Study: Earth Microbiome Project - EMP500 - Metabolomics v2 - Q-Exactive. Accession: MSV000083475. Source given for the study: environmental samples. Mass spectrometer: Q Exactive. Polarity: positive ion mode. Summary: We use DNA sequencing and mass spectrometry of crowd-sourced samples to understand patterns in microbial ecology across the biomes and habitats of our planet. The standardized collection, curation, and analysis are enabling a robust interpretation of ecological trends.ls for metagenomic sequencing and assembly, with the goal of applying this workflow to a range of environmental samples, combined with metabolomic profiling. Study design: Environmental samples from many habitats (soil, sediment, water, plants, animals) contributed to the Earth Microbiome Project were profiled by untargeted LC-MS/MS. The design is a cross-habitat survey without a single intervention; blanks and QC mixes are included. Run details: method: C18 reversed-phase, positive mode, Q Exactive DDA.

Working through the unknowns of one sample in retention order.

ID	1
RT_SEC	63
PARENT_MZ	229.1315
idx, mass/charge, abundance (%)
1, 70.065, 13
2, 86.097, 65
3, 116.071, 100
Composition C12H18N2NaO+; not identified further. Another ion of the same compound would help confirm this. Much of the strong signal is not assigned to this ion.

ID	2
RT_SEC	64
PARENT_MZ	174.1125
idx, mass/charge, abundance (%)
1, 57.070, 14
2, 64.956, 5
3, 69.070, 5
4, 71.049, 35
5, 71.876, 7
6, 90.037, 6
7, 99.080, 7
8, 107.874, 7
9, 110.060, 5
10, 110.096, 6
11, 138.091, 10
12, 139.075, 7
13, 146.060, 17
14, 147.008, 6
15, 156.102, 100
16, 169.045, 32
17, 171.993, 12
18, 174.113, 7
[M+H]+ of C8H15NO3; a weak lead is swainsonine, OC1CN2CCCC(O)C2C1O or something close to it.
Ranked candidates for C8H15NO3 [M+H]+: swainsonine, OC1CN2CCCC(O)C2C1O: 0.34 | 1,2,3,5,6,7,8,8a-octahydroindolizine-1,7,8-triol, OC1CCN2CCC(O)C2C1O: 0.07 | 2-(hydroxymethyl)-1-azabicyclo[2.2.2]octane-3,3-diol, OCC1N2CCC(CC2)C1(O)O: 0.03 | something else: 0.56
Peak formulas, by exact mass: m/z 57.070 C4H9+ loss of C4H7NO3 | m/z 69.070 C5H9+ loss of C3H7NO3 | m/z 71.049 C4H7O+ loss of C4H9NO2 | m/z 99.080 C6H11O+ loss of C2H5NO2 | m/z 110.060 C6H8NO+ loss of C2H8O2 | m/z 110.096 C7H12N+ loss of CH2O2 + H2O | m/z 138.091 C8H12NO+ loss of 2 H2O | m/z 139.075 C8H11O2+ loss of H2O + NH3 | m/z 156.102 C8H14NO2+ loss of H2O | m/z 174.113 C8H16NO3+ (precursor)

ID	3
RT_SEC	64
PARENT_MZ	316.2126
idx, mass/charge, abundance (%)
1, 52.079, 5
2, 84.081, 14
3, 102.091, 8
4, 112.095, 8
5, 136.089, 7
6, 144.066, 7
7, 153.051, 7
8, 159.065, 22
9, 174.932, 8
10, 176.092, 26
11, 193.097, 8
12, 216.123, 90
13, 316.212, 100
[M+H]+ of C16H29NO5; best candidate, uncertain: COC(=O)CCC(=O)OCCN1C(C)(C)CC(O)CC1(C)C.
Ranked candidates for C16H29NO5 [M+H]+: COC(=O)CCC(=O)OCCN1C(C)(C)CC(O)CC1(C)C: 0.62 | C=C(CC(=O)OC)OOCCN1C(C)(C)CC(O)CC1(C)C: 0.06 | COC(=O)CCC(=O)OCCN1C(C)(C)CCC(O)C1(C)C: 0.03 | something else: 0.29
Peak formulas, by exact mass: m/z 84.081 C5H10N+ | m/z 102.091 C5H12NO+ | m/z 144.066 C6H10NO3+ loss of C10H20O2 | m/z 159.065 C7H11O4+ loss of C9H19NO | m/z 176.092 C7H14NO4+ loss of C9H16O | m/z 216.123 C10H18NO4+ loss of C6H12O | m/z 316.212 C16H30NO5+ (precursor)

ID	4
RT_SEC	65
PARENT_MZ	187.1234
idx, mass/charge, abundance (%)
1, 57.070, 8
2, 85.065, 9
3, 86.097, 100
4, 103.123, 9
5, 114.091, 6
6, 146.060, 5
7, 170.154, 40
Ion formula probably C12H15N2+.

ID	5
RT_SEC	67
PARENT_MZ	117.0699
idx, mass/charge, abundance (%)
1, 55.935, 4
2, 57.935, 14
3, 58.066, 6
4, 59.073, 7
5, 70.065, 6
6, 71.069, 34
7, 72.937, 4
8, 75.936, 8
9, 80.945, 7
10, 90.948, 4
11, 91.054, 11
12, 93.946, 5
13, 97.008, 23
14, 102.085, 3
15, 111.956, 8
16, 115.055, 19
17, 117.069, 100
By mass alone: 115.055 C9H7+, 91.054 C7H7+. No formula scored well. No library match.

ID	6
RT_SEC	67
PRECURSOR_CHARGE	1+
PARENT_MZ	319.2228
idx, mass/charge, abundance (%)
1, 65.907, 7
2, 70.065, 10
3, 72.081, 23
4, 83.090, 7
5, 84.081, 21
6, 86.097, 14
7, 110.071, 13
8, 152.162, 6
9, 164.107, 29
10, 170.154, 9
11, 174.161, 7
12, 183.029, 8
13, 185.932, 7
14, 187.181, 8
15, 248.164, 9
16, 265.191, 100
Likely formula C15H30N2O5 ([M+H]+, ion C15H31N2O5+). Likely class: Carboxylic acids and derivatives. This scan alone may not settle the call.
Ranked candidates for C15H30N2O5 [M+H]+: Pegvaliase, COCCOCCCCCC(=O)NCCCCC(N)C(=O)O: 0.29 | something else: 0.71
Peak formulas, by exact mass: m/z 70.065 C4H8N+ | m/z 72.081 C4H10N+ | m/z 84.081 C5H10N+ | m/z 86.097 C5H12N+ | m/z 164.107 C10H14NO+ loss of C5H17NO4 | m/z 170.154 C10H20NO+ loss of C5H11NO4 | m/z 187.181 C10H23N2O+ loss of C5H8O4 | m/z 248.164 C15H22NO2+ loss of H9NO3 | m/z 265.191 C15H25N2O2+ loss of 3 H2O

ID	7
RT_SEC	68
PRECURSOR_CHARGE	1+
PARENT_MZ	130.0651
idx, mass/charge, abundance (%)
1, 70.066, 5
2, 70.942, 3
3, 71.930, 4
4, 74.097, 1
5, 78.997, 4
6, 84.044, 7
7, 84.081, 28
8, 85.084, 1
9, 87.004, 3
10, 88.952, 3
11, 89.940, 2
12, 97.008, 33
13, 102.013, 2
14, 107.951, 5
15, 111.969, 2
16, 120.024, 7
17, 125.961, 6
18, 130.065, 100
Ion formula probably C9H8N+.

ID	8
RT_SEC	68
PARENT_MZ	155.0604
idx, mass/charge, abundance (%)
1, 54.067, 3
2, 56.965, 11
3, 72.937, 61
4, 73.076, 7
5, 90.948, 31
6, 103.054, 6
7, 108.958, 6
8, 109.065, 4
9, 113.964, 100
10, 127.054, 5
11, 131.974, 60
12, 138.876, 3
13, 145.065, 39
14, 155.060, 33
By mass alone: 127.054 C10H7+, 73.076 C3H9N2+. No formula scored well. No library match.
